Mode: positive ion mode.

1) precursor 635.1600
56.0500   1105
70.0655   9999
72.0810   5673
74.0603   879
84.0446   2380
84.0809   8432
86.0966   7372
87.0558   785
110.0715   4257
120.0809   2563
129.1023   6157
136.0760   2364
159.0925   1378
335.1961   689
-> By mass alone: 159.0925 C10H11N2+, 136.0760 C8H10NO+, 129.1023 C6H13N2O+, 120.0809 C8H10N+, 110.0715 C5H8N3+, 87.0558 C3H7N2O+, 86.0966 C5H12N+, 84.0809 C5H10N+, 84.0446 C4H6NO+, 74.0603 C3H8NO+, 72.0810 C4H10N+, 70.0655 C4H8N+, 56.0500 C3H6N+. Commonly read as 136.0760 (tyrosine immonium), 120.0809 (phenylalanine immonium), 110.0715 (histidine immonium), though other structures fit. Formula: undetermined. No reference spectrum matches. Observed at 224 s.

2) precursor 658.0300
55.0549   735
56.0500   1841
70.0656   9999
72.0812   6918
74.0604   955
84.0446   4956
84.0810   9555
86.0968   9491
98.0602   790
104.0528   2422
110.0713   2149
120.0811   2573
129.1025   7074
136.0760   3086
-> By mass alone: 136.0760 C8H10NO+, 129.1025 C6H13N2O+, 120.0811 C8H10N+, 110.0713 C5H8N3+, 98.0602 C5H8NO+, 86.0968 C5H12N+, 84.0810 C5H10N+, 84.0446 C4H6NO+, 74.0604 C3H8NO+, 72.0812 C4H10N+, 70.0656 C4H8N+, 56.0500 C3H6N+, 55.0549 C4H7+. Commonly read as 136.0760 (tyrosine immonium), 120.0811 (phenylalanine immonium), 110.0713 (histidine immonium), though other structures fit. Formula: undetermined. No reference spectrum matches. Observed at 226 s.

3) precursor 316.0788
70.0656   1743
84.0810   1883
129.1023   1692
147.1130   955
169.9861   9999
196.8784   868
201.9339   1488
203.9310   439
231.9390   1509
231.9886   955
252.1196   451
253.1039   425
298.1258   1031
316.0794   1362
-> Ion formula probably C14H15NNaO6+. Another ion of the same compound would help confirm this. Observed at 13 s.

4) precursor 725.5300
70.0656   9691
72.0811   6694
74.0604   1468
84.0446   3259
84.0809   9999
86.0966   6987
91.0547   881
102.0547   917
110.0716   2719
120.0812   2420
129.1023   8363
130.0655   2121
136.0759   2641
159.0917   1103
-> By mass alone: 159.0917 C10H11N2+, 136.0759 C8H10NO+, 130.0655 C9H8N+, 129.1023 C6H13N2O+, 120.0812 C8H10N+, 110.0716 C5H8N3+, 102.0547 C4H8NO2+, 91.0547 C7H7+, 86.0966 C5H12N+, 84.0809 C5H10N+, 84.0446 C4H6NO+, 74.0604 C3H8NO+, 72.0811 C4H10N+, 70.0656 C4H8N+. Commonly read as 136.0759 (tyrosine immonium), 130.0655 (indole methylene), 120.0812 (phenylalanine immonium), though other structures fit. Formula: undetermined. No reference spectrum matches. Observed at 217 s.

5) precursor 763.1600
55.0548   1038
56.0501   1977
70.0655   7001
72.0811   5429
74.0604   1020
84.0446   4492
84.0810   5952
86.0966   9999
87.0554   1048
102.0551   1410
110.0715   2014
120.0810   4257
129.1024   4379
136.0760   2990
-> By mass alone: 136.0760 C8H10NO+, 129.1024 C6H13N2O+, 120.0810 C8H10N+, 110.0715 C5H8N3+, 102.0551 C4H8NO2+, 87.0554 C3H7N2O+, 86.0966 C5H12N+, 84.0810 C5H10N+, 84.0446 C4H6NO+, 74.0604 C3H8NO+, 72.0811 C4H10N+, 70.0655 C4H8N+, 56.0501 C3H6N+, 55.0548 C4H7+. Commonly read as 136.0760 (tyrosine immonium), 120.0810 (phenylalanine immonium), 110.0715 (histidine immonium), though other structures fit. Formula: undetermined. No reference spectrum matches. Observed at 278 s.

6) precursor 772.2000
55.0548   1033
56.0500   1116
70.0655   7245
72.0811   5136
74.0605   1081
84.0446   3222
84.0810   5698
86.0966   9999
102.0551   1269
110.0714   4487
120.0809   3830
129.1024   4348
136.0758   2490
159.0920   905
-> By mass alone: 159.0920 C10H11N2+, 136.0758 C8H10NO+, 129.1024 C6H13N2O+, 120.0809 C8H10N+, 110.0714 C5H8N3+, 102.0551 C4H8NO2+, 86.0966 C5H12N+, 84.0810 C5H10N+, 84.0446 C4H6NO+, 74.0605 C3H8NO+, 72.0811 C4H10N+, 70.0655 C4H8N+, 56.0500 C3H6N+, 55.0548 C4H7+. Commonly read as 136.0758 (tyrosine immonium), 120.0809 (phenylalanine immonium), 110.0714 (histidine immonium), though other structures fit. Formula: undetermined. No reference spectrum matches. Observed at 272 s.

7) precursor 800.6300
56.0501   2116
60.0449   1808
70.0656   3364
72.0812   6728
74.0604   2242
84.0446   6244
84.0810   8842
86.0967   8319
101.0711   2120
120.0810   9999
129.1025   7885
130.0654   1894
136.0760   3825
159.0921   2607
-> By mass alone: 159.0921 C10H11N2+, 136.0760 C8H10NO+, 130.0654 C9H8N+, 129.1025 C6H13N2O+, 120.0810 C8H10N+, 101.0711 C4H9N2O+, 86.0967 C5H12N+, 84.0810 C5H10N+, 84.0446 C4H6NO+, 74.0604 C3H8NO+, 72.0812 C4H10N+, 70.0656 C4H8N+, 60.0449 C2H6NO+, 56.0501 C3H6N+. Commonly read as 159.0921 (tryptophan immonium), 136.0760 (tyrosine immonium), 130.0654 (indole methylene), though other structures fit. Formula: undetermined. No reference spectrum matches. Observed at 246 s.

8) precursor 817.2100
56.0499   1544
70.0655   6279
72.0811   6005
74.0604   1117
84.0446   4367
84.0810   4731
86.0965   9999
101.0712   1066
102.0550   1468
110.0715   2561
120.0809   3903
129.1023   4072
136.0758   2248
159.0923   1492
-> By mass alone: 159.0923 C10H11N2+, 136.0758 C8H10NO+, 129.1023 C6H13N2O+, 120.0809 C8H10N+, 110.0715 C5H8N3+, 102.0550 C4H8NO2+, 101.0712 C4H9N2O+, 86.0965 C5H12N+, 84.0810 C5H10N+, 84.0446 C4H6NO+, 74.0604 C3H8NO+, 72.0811 C4H10N+, 70.0655 C4H8N+, 56.0499 C3H6N+. Commonly read as 136.0758 (tyrosine immonium), 120.0809 (phenylalanine immonium), 110.0715 (histidine immonium), though other structures fit. Formula: undetermined. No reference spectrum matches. Observed at 306 s.

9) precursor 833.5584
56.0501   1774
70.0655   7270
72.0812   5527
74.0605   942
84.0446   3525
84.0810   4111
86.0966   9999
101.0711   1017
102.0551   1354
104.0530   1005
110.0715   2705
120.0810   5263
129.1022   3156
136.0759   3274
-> By mass alone: 136.0759 C8H10NO+, 120.0810 C8H10N+, 110.0715 C5H8N3+, 102.0551 C4H8NO2+, 101.0711 C4H9N2O+, 86.0966 C5H12N+, 84.0810 C5H10N+, 84.0446 C4H6NO+, 74.0605 C3H8NO+, 72.0812 C4H10N+, 70.0655 C4H8N+, 56.0501 C3H6N+. Commonly read as 136.0759 (tyrosine immonium), 120.0810 (phenylalanine immonium), 110.0715 (histidine immonium), though other structures fit. Formula: undetermined. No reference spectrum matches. Observed at 315 s.

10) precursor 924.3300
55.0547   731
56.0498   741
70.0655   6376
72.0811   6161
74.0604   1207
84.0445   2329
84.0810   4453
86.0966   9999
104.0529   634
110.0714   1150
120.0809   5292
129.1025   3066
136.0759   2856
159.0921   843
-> By mass alone: 159.0921 C10H11N2+, 136.0759 C8H10NO+, 129.1025 C6H13N2O+, 120.0809 C8H10N+, 110.0714 C5H8N3+, 86.0966 C5H12N+, 84.0810 C5H10N+, 84.0445 C4H6NO+, 74.0604 C3H8NO+, 72.0811 C4H10N+, 70.0655 C4H8N+, 56.0498 C3H6N+, 55.0547 C4H7+. Commonly read as 136.0759 (tyrosine immonium), 120.0809 (phenylalanine immonium), 86.0966 (leucine or isoleucine immonium), though other structures fit. Formula: undetermined. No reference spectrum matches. Observed at 356 s.

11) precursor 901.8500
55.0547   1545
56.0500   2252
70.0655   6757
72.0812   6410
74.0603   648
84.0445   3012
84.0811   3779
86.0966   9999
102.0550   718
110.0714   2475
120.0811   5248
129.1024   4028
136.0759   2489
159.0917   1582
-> By mass alone: 159.0917 C10H11N2+, 136.0759 C8H10NO+, 129.1024 C6H13N2O+, 120.0811 C8H10N+, 110.0714 C5H8N3+, 102.0550 C4H8NO2+, 86.0966 C5H12N+, 84.0811 C5H10N+, 84.0445 C4H6NO+, 74.0603 C3H8NO+, 72.0812 C4H10N+, 70.0655 C4H8N+, 56.0500 C3H6N+, 55.0547 C4H7+. Commonly read as 159.0917 (tryptophan immonium), 136.0759 (tyrosine immonium), 120.0811 (phenylalanine immonium), though other structures fit. Formula: undetermined. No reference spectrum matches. Observed at 344 s.

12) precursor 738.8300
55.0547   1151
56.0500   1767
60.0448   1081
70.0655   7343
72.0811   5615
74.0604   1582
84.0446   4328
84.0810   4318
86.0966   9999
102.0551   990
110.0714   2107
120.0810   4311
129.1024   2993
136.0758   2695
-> By mass alone: 136.0758 C8H10NO+, 129.1024 C6H13N2O+, 120.0810 C8H10N+, 110.0714 C5H8N3+, 102.0551 C4H8NO2+, 86.0966 C5H12N+, 84.0810 C5H10N+, 84.0446 C4H6NO+, 74.0604 C3H8NO+, 72.0811 C4H10N+, 70.0655 C4H8N+, 60.0448 C2H6NO+, 56.0500 C3H6N+, 55.0547 C4H7+. Commonly read as 136.0758 (tyrosine immonium), 120.0810 (phenylalanine immonium), 110.0714 (histidine immonium), though other structures fit. Formula: undetermined. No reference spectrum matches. Observed at 303 s.

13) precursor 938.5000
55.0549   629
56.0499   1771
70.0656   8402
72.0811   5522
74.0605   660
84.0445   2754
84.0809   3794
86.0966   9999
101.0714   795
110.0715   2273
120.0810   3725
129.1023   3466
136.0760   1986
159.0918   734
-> By mass alone: 159.0918 C10H11N2+, 136.0760 C8H10NO+, 129.1023 C6H13N2O+, 120.0810 C8H10N+, 110.0715 C5H8N3+, 101.0714 C4H9N2O+, 86.0966 C5H12N+, 84.0809 C5H10N+, 84.0445 C4H6NO+, 74.0605 C3H8NO+, 72.0811 C4H10N+, 70.0656 C4H8N+, 56.0499 C3H6N+, 55.0549 C4H7+. Commonly read as 136.0760 (tyrosine immonium), 120.0810 (phenylalanine immonium), 110.0715 (histidine immonium), though other structures fit. Formula: undetermined. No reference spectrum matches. Observed at 346 s.

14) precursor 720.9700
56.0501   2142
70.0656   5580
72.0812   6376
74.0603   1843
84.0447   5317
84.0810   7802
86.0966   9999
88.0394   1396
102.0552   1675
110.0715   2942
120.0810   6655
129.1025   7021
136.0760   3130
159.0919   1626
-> By mass alone: 159.0919 C10H11N2+, 136.0760 C8H10NO+, 129.1025 C6H13N2O+, 120.0810 C8H10N+, 110.0715 C5H8N3+, 102.0552 C4H8NO2+, 88.0394 C3H6NO2+, 86.0966 C5H12N+, 84.0810 C5H10N+, 84.0447 C4H6NO+, 74.0603 C3H8NO+, 72.0812 C4H10N+, 70.0656 C4H8N+, 56.0501 C3H6N+. Commonly read as 159.0919 (tryptophan immonium), 136.0760 (tyrosine immonium), 120.0810 (phenylalanine immonium), though other structures fit. Formula: undetermined. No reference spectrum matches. Observed at 252 s.

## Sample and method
Species: Mus musculus
Instrument: Q Exactive
Study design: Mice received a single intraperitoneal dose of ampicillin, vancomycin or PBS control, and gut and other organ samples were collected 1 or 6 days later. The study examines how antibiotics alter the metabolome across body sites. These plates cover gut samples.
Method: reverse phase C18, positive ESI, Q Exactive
Material: ileum
Extract: methanol-water (1:1)
Dataset: ABX 3D Mouse Plates 1-16
Tags: 3DMouse
